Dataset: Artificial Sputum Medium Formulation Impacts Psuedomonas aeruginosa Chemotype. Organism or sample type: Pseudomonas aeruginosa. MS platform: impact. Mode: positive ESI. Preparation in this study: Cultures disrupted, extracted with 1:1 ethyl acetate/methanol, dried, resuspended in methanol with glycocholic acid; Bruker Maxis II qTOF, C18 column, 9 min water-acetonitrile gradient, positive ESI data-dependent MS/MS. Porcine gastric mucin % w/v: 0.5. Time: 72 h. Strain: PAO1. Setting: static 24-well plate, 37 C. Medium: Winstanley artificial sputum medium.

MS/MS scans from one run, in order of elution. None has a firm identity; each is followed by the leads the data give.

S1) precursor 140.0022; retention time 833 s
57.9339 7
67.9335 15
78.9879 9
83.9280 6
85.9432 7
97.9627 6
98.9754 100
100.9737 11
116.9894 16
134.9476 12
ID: Likely inorganic or metal-containing ion.

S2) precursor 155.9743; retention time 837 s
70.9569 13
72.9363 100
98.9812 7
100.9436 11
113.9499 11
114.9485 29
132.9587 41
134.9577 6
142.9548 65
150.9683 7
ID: Likely inorganic or metal-containing ion.

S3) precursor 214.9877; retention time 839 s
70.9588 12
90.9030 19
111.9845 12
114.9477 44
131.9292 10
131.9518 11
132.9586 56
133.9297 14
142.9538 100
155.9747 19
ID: Likely inorganic or metal-containing ion.
